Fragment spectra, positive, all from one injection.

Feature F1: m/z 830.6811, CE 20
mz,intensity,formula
395.3680,100,C29H47+
401.2944,83,
230.1774,40,C12H24NO3+
383.2786,29,C22H39O5+
399.2761,28,C22H39O6+
215.1846,27,
159.1181,25,C12H15+
123.1236,22,
702.6367,21,C45H84NO4+ loss of C6H8O3
688.6405,19,
401.2613,15,
384.3073,15,C22H42NO4+
365.2784,14,
189.1624,13,C14H21+
381.2794,13,C26H37O2+
402.2896,13,
127.0437,13,
402.3090,12,
Identity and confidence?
Ion formula probably C51H92NO7+. (p = 0.75). Retention 358 s.

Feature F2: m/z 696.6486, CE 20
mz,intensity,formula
678.6378,100,C43H84NO4+ loss of H2O
280.2630,52,C18H34NO+
679.6395,47,
696.6490,47,precursor
262.2530,42,C18H32N+
661.6301,17,
678.5962,13,
298.2798,13,
281.2662,12,
660.6059,11,
660.6458,10,
679.6749,10,
680.6307,10,
398.3929,8,
263.2622,8,
298.2636,6,
245.2355,6,
679.5003,6,
What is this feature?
Ion C43H86NO5+, likely [M+H]+ of C43H85NO5; structure open. Likely class: Sphingolipids. (p = 0.94). Retention 358 s.

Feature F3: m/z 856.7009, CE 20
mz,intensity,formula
398.3773,100,C28H48N+
407.2762,94,
389.2676,85,C24H37O4+
371.2606,75,
397.3898,71,
397.3701,65,C25H49O3+
408.2781,59,C23H38NO5+
391.2807,52,C24H39O4+
262.2537,41,C18H32N+
123.1136,37,
263.2542,36,
425.2917,35,C24H41O6+
409.2874,32,C31H37+
371.2455,30,
395.3624,28,
657.6334,27,
261.2221,27,C18H29O+
305.2519,23,
Identity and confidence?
Ion formula probably C53H94NO7+. (p = 0.58). Retention 358 s.

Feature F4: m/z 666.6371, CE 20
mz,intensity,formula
648.6251,100,C42H82NO3+ loss of H2O
280.2589,42,
666.6387,34,precursor
262.2540,33,C18H32N+
649.6415,26,
298.2756,21,C18H36NO2+
649.6167,19,C42H81O4+ loss of NH3
630.6141,13,C42H80NO2+ loss of 2 H2O
368.3938,12,
631.6297,11,
650.6429,8,
263.2386,6,C18H31O+
452.3975,6,
316.2806,5,
600.6124,5,C41H78NO+ loss of CH6O3
632.6361,4,
109.1052,4,
151.0763,3,
Annotation?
Tentatively the lipid Cer 42:1;O3 (C42H83NO4, [M+H]+). (p = 0.51). Retention 359 s.

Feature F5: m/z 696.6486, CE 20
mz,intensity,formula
678.6374,100,C43H84NO4+ loss of H2O
679.6427,45,
696.6434,40,precursor
262.2518,38,C18H32N+
280.2610,25,C18H34NO+
660.6307,23,C43H82NO3+ loss of 2 H2O
298.2712,23,C18H36NO2+
680.6589,13,
263.2450,13,
263.2719,10,C19H35+
661.6277,9,
280.2911,7,
422.3395,7,
316.2910,7,
680.6250,7,C42H82NO5+ loss of CH4
111.1166,6,C8H15+
245.2355,6,
133.0989,4,
What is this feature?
Ion C43H86NO5+, likely [M+H]+ of C43H85NO5; structure open. (p = 0.95). Retention 359 s.

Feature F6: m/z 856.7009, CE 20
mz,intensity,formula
397.3818,100,C29H49+
407.2807,82,C24H39O5+
389.2711,33,C24H37O4+
371.2563,31,C24H35O3+
409.2811,24,
391.2832,21,C24H39O4+
408.2802,20,
255.2068,18,
398.3843,18,
184.0769,13,C12H10NO+
263.2213,13,C14H31O4+
425.2856,12,
398.3995,12,C25H52NO2+
395.3594,11,
245.2313,10,
293.2474,10,C19H33O2+
262.2469,10,
215.1783,9,C16H23+
Best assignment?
Ion formula probably C53H94NO7+. (p = 0.75). Retention 359 s.

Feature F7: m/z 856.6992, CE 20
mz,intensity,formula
389.2661,100,C24H37O4+
371.2606,83,
407.2657,83,
165.1587,81,
407.2893,81,
397.3816,66,C29H49+
131.0773,63,
262.2446,51,
391.2856,44,C24H39O4+
184.0664,43,
323.2559,41,C20H35O3+
271.1864,39,
425.2956,38,
409.2875,34,C31H37+
311.8591,34,
427.2879,32,
147.1187,30,
315.3069,30,C23H39+
What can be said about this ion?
Ion formula probably C53H94NO7+. (p = 0.58). Retention 361 s.

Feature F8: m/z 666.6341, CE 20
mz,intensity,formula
648.6259,100,C42H82NO3+ loss of H2O
649.6347,27,
280.2605,26,C18H34NO+
666.6276,20,
262.2509,16,C18H32N+
298.2823,10,
630.6265,9,
368.3982,8,
368.3808,6,
135.1195,5,
612.5945,5,C38H78NO4+ loss of C4H6
650.6361,5,
281.2665,5,
630.5997,5,
147.1207,4,
119.0850,4,
246.2211,4,
299.2805,4,
Identity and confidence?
Tentatively the lipid Cer 42:1;O3 (C42H83NO4, [M+H]+). (p = 0.50). Retention 361 s.

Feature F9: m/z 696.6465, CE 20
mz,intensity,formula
678.6414,100,C43H84NO4+ loss of H2O
679.6237,65,C43H83O5+ loss of NH3
262.2554,62,C18H32N+
678.6075,56,
280.2671,54,
298.2749,40,C18H36NO2+
660.6215,27,C43H82NO3+ loss of 2 H2O
263.2536,26,
263.2285,24,
252.2728,23,
398.3787,23,
597.4800,22,
679.6708,15,
680.6375,13,
133.1044,11,
123.1193,10,
109.1028,10,C8H13+
107.0871,10,C8H11+
Annotation?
Ion formula probably C43H86NO5+. (p = 0.81). Retention 361 s.

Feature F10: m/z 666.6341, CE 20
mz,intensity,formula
648.6254,100,C42H82NO3+ loss of H2O
666.6409,60,precursor
368.3866,54,C24H50NO+
263.2513,27,
281.2655,25,
262.2684,22,
316.2673,18,
351.2510,17,
337.2674,16,
298.2683,15,
263.2399,15,C18H31O+
650.6229,15,
630.6243,14,C42H80NO2+ loss of 2 H2O
649.6299,14,
299.2926,14,C19H39O2+
631.6060,13,C42H79O3+ loss of H2O + NH3
262.2477,12,
648.6629,12,
Best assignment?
Ion formula probably C42H84NO4+. (p = 0.59). Retention 362 s.

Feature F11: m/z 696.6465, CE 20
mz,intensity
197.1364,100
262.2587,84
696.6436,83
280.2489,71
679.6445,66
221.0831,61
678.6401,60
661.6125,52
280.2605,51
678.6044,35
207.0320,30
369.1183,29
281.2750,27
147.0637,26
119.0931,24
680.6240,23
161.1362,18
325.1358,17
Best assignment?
Ion formula probably C43H86NO5+. Retention 362 s.

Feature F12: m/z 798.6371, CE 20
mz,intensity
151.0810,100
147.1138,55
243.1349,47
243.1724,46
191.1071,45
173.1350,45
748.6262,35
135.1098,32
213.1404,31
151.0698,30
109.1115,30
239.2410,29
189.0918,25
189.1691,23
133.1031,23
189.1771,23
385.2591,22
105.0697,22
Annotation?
No annotation. Retention 362 s.

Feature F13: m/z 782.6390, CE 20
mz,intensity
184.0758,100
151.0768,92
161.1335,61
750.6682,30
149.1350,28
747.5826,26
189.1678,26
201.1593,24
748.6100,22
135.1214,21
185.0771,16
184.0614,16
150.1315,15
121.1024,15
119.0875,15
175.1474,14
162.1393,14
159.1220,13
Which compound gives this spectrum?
Not annotated. Retention 363 s.

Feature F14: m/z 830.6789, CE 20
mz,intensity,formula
401.2890,100,C22H41O6+
688.6237,80,C44H82NO4+ loss of C7H10O3
239.2374,29,C16H31O+
689.6302,28,
687.6168,26,C41H83O7+ loss of C10H9N
402.2911,25,
127.0393,25,C6H7O3+
383.2816,24,C22H39O5+
395.3659,14,C29H47+
109.1031,10,
239.2270,8,
109.0300,6,C6H5O2+
145.0537,6,
384.2827,6,
240.2433,5,
396.3700,5,
255.2059,5,
403.2738,4,
What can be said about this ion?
The ion is C51H92NO7+. This scan alone may not settle the call. (p = 0.97). Retention 365 s.

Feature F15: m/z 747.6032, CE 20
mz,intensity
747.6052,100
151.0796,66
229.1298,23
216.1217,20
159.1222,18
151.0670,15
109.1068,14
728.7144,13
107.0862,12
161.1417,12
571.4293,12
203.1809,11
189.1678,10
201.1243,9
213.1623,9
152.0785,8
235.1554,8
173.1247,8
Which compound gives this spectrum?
By mass alone: 107.0862 C8H11+. Retention 365 s.

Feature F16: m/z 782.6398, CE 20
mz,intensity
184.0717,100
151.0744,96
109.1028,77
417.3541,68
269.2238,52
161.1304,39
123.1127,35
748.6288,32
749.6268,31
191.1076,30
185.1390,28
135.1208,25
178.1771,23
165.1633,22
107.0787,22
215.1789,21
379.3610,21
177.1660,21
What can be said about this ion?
By mass alone: 109.1028 C8H13+. Retention 365 s.

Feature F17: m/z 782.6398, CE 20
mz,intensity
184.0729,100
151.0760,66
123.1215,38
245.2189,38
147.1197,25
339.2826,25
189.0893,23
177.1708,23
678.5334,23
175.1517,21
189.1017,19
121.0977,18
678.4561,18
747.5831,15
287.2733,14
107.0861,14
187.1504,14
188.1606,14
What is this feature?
By mass alone: 107.0861 C8H11+. Retention 366 s.

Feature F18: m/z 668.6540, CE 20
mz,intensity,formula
650.6418,100,C42H84NO3+ loss of H2O
668.6475,42,precursor
282.2778,38,C18H36NO+
300.2887,30,C18H38NO2+
264.2720,25,
651.6586,21,
651.6341,15,C42H83O4+ loss of NH3
368.3966,14,
369.3131,14,
301.2941,13,
652.6522,13,
265.2757,9,
252.2755,8,
318.2996,8,C18H40NO3+
368.3774,7,
265.2532,7,C18H33O+
632.6442,7,
633.6340,7,
Which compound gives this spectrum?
Tentatively the lipid Cer 42:0;O3 (C42H85NO4, [M+H]+). (p = 0.57). Retention 367 s.

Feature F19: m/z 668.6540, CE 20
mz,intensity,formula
650.6421,100,C42H84NO3+ loss of H2O
651.6423,39,
282.2761,30,C18H36NO+
668.6597,29,precursor
264.2651,29,
300.2863,28,C18H38NO2+
301.2930,14,
283.2818,13,
368.3786,9,
318.3077,9,
318.2876,8,
264.2811,8,
652.6384,7,
369.3938,5,
632.6417,5,
633.6287,5,
265.2564,4,
265.2406,3,
What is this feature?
Ion C42H86NO4+, likely [M+H]+ of C42H85NO4; structure open. This scan alone may not settle the call. (p = 0.88). Retention 368 s.

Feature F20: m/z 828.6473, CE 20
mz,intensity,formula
687.6166,100,
688.6298,84,
687.6436,78,
401.2846,32,
109.1074,24,
306.2735,17,
689.6305,15,
401.3076,11,
402.2935,7,
409.2971,7,C24H41O5+
321.2802,7,C21H37O2+
383.2771,6,
127.0406,6,C6H7O3+
689.6546,6,
139.1478,6,C10H19+
686.6500,5,
126.8358,5,
395.3796,4,
Best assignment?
The ion is C47H91NO8P+. This scan alone may not settle the call. (p = 0.97). Retention 369 s.

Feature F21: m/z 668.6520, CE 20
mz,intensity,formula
650.6508,100,C42H84NO3+ loss of H2O
651.6412,55,
282.2795,54,C18H36NO+
650.6243,53,
264.2682,48,C18H34N+
300.2868,27,C18H38NO2+
265.2692,17,
632.6300,16,C42H82NO2+ loss of 2 H2O
318.3008,14,C18H40NO3+
283.2756,12,
368.3822,11,
651.6781,9,
633.6163,8,C42H81O3+ loss of H2O + NH3
652.6247,7,C41H82NO4+ loss of CH4
300.3036,6,
652.6624,6,
658.2133,5,
282.2593,5,
What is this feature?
Tentatively the lipid Cer 42:0;O3 (C42H85NO4, [M+H]+). (p = 0.51). Retention 369 s.

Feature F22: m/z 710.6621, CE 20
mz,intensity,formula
692.6543,100,C44H86NO4+ loss of H2O
710.6638,50,precursor
693.6533,46,
280.2626,30,C18H34NO+
262.2541,29,C18H32N+
674.6480,16,C44H84NO3+ loss of 2 H2O
675.6464,14,
298.2772,13,C18H36NO2+
694.6504,9,
692.5774,8,
263.2521,8,
281.2626,7,
412.4202,5,
263.2363,5,C18H31O+
597.4750,5,
596.4758,5,
694.6850,4,
597.5060,3,
Best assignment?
Ion C44H88NO5+, likely [M+H]+ of C44H87NO5; structure open. (p = 0.97). Retention 370 s.

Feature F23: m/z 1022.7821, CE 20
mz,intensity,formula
415.2676,100,
239.2377,39,C16H31O+
313.2727,30,C19H37O3+
416.2696,19,
1022.7869,15,precursor
335.2542,10,
573.4831,10,C37H65O4+
397.2525,6,C29H33O+
237.2223,6,C16H29O+
240.2407,5,
591.4824,5,C33H67O8+
314.2720,4,C18H36NO3+
398.2580,4,C21H36NO6+
261.2240,3,
109.1056,3,
417.2689,3,
591.5114,3,
113.0110,3,
What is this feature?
[M+NH4]+ of C59H104O12; a weak lead is CCC=CCC=CCC=CCCCCCCCC(=O)OCC(COC1OC(C(=O)O)C(O)C(O)C1OC(=O)CCCCCCCCCCCCCCC)OC(=O)CCCCCCCCCCCCCCC or something close to it. (p = 0.62). Retention 370 s.
Chance of each structure for C59H104O12 [M+NH4]+: CCC=CCC=CCC=CCCCCCCCC(=O)OCC(COC1OC(C(=O)O)C(O)C(O)C1OC(=O)CCCCCCCCCCCCCCC)OC(=O)CCCCCCCCCCCCCCC 0.62 | not listed 0.38

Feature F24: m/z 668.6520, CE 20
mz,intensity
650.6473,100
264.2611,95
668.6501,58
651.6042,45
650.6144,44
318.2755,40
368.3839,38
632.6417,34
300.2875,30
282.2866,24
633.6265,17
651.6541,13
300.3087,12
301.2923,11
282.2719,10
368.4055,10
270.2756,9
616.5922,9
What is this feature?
Likely the lipid Cer 42:0;O3 (C42H85NO4, [M+H]+). Retention 370 s.

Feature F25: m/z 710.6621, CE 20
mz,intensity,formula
692.6501,100,C44H86NO4+ loss of H2O
693.6570,51,
710.6635,50,precursor
262.2531,38,C18H32N+
280.2624,36,C18H34NO+
674.6407,20,C44H84NO3+ loss of 2 H2O
298.2718,15,C18H36NO2+
263.2382,11,C18H31O+
675.6401,9,
281.2619,8,
694.6655,8,
412.4063,8,
245.2268,8,C18H29+
694.6204,5,
299.2774,4,
656.6300,4,
263.2613,4,
485.4366,4,
What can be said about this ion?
Ion C44H88NO5+, likely [M+H]+ of C44H87NO5; structure open. (p = 0.96). Retention 371 s.

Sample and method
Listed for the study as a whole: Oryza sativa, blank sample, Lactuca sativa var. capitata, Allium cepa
Mass spectrometer: Waters Xevo G2 Q-Tof
Sample metadata: growth med: soil (promix and vermiculite); organism: Cucumis sativus; cultivar: Kyoshizuku; tissue: leaf, stem
Study: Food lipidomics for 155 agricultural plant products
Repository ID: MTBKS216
